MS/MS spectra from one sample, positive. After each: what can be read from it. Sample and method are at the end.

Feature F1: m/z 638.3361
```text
638.334 [12] [C33H54NO7P2+ precursor]
621.308 [100] [C33H51O7P2+ (NH3 lost)]
565.248 [17] [C29H43O7P2+ (C4H11N lost)]
509.183 [28] [C25H35O7P2+]
453.124 [7] [C21H27O7P2+]
335.177 [4]
279.115 [4]
223.050 [4]
```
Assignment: Ion formula probably C33H54NO7P2+. tR 4.8 min.
Candidates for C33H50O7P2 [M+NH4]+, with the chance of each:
  CC(C)(C)c1ccc(OP2OCC3(CO2)COP(=O)(Oc2ccc(C(C)(C)C)cc2C(C)(C)C)OC3)c(C(C)(C)C)c1 (39%)
  none of these (61%)

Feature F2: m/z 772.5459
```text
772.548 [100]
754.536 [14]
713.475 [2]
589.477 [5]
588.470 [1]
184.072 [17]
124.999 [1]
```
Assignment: Mass differences fit H2O to 754.536, C3H9N to 713.475. tR 4.8 min.

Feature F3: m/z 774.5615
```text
774.563 [100] [C42H81NO9P+ precursor]
756.551 [45] [C42H79NO8P+ (H2O lost)]
615.499 [2]
184.073 [24] [C5H15NO4P+]
```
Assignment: Probably PC 34:2;O, C42H80NO9P, as [M+H]+. tR 4.8 min.

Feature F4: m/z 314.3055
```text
314.306 [99] [C19H40NO2+ precursor]
297.279 [100] [C19H37O2+ (NH3 lost)]
297.237 [7]
279.230 [7]
265.255 [62] [C18H33O+ (CH7NO lost)]
247.243 [44] [C18H31+ (CH9NO2 lost)]
163.147 [6]
149.132 [9]
135.118 [14] [C10H15+]
121.100 [9]
97.100 [7]
95.087 [9]
81.070 [6] [C6H9+]
69.070 [8] [C5H9+]
```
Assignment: Probably FA 18:1 methyl ester, C19H36O2, as [M+NH4]+. tR 4.9 min.

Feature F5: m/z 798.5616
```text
798.560 [100] [C44H81NO9P+ precursor]
796.007 [1]
780.550 [18] [C44H79NO8P+ (H2O lost)]
762.496 [1]
739.487 [10]
657.507 [1]
639.499 [4]
615.494 [8]
544.364 [1]
437.323 [1]
339.292 [1]
184.073 [8] [C5H15NO4P+]
```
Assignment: Ion formula probably C44H81NO9P+. tR 4.9 min.

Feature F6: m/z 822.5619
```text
822.560 [100] [C44H82NNaO9P+ precursor]
804.550 [11] [C44H80NNaO8P+ (H2O lost)]
779.520 [1] [C42H77NaO9P+ (C2H5N lost)]
779.492 [1]
763.488 [10] [C41H73NaO9P+ (C3H9N lost)]
681.526 [1]
681.497 [2]
663.492 [1]
645.489 [1]
639.494 [9]
339.287 [1] [C19H40NaO3+]
184.073 [6]
```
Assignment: Ion formula probably C44H82NNaO9P+. tR 4.9 min.

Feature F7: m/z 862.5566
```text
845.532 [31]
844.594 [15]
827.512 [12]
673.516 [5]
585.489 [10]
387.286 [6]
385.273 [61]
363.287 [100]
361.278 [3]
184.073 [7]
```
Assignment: Composition C48H81NO10P+; not identified further. tR 4.9 min.

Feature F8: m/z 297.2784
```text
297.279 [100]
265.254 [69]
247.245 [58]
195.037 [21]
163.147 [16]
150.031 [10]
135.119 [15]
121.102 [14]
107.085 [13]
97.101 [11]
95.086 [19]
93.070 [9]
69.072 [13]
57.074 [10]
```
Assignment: Likely formula C19H36O2 ([M+H]+, ion C19H37O2+). tR 4.9 min.

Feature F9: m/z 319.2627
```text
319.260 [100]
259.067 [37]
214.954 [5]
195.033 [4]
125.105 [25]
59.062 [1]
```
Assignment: Ion formula probably C19H36NaO2+. Another ion of the same compound would help confirm this. tR 4.9 min.

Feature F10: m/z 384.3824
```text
384.383 [24] [C24H50NO2+ precursor]
366.374 [100] [C24H48NO+ (H2O lost)]
336.361 [16] [C23H46N+ (CH4O2 lost)]
295.298 [3]
```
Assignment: Ion formula probably C24H50NO2+. A better scan would help confirm this. tR 4.9 min.

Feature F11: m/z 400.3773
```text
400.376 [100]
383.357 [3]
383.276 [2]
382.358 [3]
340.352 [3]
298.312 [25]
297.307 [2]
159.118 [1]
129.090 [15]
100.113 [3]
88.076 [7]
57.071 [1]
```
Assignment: Candidate ion formulas, none certain: C24H50NO3+, score 0.82. The first would be C24H49NO3 as [M+H]+. If C24H50NO3+: fragment formulas: 298.312 C19H40NO+, 129.090 C7H13O2+, 100.113 C6H14N+, 88.076 C4H10NO+. tR 4.9 min.

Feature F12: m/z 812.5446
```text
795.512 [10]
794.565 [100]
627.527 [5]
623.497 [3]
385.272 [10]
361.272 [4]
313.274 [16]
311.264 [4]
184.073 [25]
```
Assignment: Ion formula probably C44H79NO10P+. tR 5.0 min.

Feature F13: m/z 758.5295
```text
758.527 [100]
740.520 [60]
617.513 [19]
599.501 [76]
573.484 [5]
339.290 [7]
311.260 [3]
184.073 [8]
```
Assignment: Mass differences fit H2O to 740.520, C2H8NO4P to 617.513. Candidate ion formulas, none certain: C41H77NO9P+, score 0.67; C43H72N3O8+, score 0.33. The first would be C41H76NO9P as [M+H]+. If C41H77NO9P+: assigned ions: 740.520 C41H75NO8P+, 617.513 C39H69O5+, 599.501 C39H67O4+, 339.290 C21H39O3+, 311.260 C19H35O3+, 184.073 C5H15NO4P+. tR 5.0 min.

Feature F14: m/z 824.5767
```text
824.575 [100] [C46H83NO9P+ precursor]
806.566 [22] [C46H81NO8P+ (H2O lost)]
765.502 [11]
665.509 [1]
641.511 [9]
184.073 [9] [C5H15NO4P+]
```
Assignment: Tentatively the lipid PC 38:5;O (C46H82NO9P, [M+H]+). tR 5.0 min.

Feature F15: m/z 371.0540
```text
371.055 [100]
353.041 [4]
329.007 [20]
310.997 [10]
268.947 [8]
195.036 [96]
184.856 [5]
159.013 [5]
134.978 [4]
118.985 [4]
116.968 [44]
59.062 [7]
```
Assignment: Reads as metal adduct ion. tR 5.0 min.

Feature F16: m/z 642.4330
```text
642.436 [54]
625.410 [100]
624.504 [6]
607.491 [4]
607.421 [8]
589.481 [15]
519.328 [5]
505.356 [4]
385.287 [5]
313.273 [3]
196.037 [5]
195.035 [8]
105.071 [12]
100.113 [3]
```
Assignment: Mass differences fit NH3 to 625.410. Small ions: 105.071 C8H9+. tR 5.0 min.

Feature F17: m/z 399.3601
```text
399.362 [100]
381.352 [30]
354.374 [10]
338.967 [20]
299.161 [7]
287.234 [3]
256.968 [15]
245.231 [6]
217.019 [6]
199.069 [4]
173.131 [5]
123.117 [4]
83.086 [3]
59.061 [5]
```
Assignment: Composition C28H47O+; not identified further. A better scan would help confirm this. tR 5.1 min.

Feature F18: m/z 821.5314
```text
821.544 [100] [C46H78O10P+ precursor]
803.604 [3]
803.542 [16]
763.555 [3]
762.486 [5] [C43H71O9P+•]
762.464 [2]
762.435 [2]
649.513 [2]
638.484 [2]
638.456 [2]
458.237 [2]
385.275 [18]
339.289 [39] [C21H39O3+]
184.071 [5]
```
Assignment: Ion formula probably C46H78O10P+. tR 5.1 min.

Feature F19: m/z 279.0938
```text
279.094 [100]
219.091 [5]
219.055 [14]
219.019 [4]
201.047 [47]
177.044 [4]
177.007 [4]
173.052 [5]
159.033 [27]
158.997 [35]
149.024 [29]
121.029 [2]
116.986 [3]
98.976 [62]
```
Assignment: Composition C18H16OP+; not identified further. Some main peaks are unassigned, so the spectrum may be mixed. tR 5.1 min.

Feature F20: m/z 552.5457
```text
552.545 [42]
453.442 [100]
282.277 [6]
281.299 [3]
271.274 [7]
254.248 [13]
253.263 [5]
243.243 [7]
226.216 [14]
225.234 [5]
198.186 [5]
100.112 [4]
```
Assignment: Candidate ion formulas, none certain: C34H70N3O2+, score 0.13. tR 5.1 min.

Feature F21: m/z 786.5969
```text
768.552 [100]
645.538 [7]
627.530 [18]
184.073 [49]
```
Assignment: Ion formula probably C44H85NO8P+. tR 5.1 min.

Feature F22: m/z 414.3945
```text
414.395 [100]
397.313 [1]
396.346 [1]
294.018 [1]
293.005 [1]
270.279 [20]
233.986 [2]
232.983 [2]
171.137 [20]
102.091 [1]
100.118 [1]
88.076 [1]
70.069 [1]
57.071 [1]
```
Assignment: Small ions: 88.076 C4H10NO+, 57.071 C4H9+. tR 5.2 min.

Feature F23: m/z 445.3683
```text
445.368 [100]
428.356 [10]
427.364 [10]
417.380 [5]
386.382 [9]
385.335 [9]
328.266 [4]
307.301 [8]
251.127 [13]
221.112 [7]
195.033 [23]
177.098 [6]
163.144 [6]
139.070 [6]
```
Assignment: Ion formula probably C29H49O3+. A better scan would help confirm this. tR 5.2 min.

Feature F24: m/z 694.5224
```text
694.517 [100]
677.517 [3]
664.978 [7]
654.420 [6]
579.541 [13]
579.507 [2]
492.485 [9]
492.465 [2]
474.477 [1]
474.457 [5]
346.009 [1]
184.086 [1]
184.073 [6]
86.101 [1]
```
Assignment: Reads as inorganic or metal-containing ion. A better scan would help confirm this. tR 5.2 min.

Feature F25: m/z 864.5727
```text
864.572 [100] [C48H83NO10P+ precursor]
847.544 [37]
846.599 [5]
829.539 [11] [C48H78O9P+ (H2O + NH3 lost)]
806.575 [5]
805.491 [9]
724.490 [3] [C40H71NO8P+]
665.507 [5] [C43H70O3P+]
587.504 [20] [C38H67O4+]
387.292 [19] [C25H39O3+]
385.273 [43]
365.305 [76] [C23H41O3+]
363.289 [20] [C23H39O3+]
184.074 [4] [C5H15NO4P+]
```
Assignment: Ion formula probably C48H83NO10P+. tR 5.3 min.

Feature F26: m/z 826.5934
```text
826.592 [78] [C46H85NO9P+ precursor]
808.583 [100] [C46H83NO8P+ (H2O lost)]
184.073 [23] [C5H15NO4P+]
```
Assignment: Likely formula C46H84NO9P ([M+H]+, ion C46H85NO9P+). A better scan would help confirm this. tR 5.4 min.

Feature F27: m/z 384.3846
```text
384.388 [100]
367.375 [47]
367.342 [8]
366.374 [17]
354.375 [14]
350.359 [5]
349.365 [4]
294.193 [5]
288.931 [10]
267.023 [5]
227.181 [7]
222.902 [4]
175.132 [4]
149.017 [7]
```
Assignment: Mass differences fit H2O to 366.374, CH2O to 354.375. tR 5.4 min.

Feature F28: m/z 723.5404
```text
723.539 [100] [C39H77N2NaO6P+ precursor]
664.467 [33] [C36H68NNaO6P+ (C3H9N lost)]
540.474 [24] [C34H63NNaO2+]
```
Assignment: Tentatively the lipid SM 34:2;O2 (C39H77N2O6P, [M+Na]+). tR 5.4 min.

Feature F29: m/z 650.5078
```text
650.517 [100] [C35H73NO7P+ precursor]
615.522 [4]
615.496 [14]
592.494 [3]
551.512 [4]
551.498 [3]
535.465 [3]
363.280 [3]
339.291 [2] [C21H39O3+]
337.275 [9] [C21H37O3+]
335.268 [2]
311.261 [3]
227.182 [2]
184.073 [35] [C5H15NO4P+]
```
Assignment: Tentatively the lipid PC O-27:0 (C35H72NO7P, [M+H]+). A better scan would help confirm this. tR 5.5 min.

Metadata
Sample origin: Homo sapiens
This injection: strain: Huh-7; method: positive mode QTOF; material: cultured liver cells
Project: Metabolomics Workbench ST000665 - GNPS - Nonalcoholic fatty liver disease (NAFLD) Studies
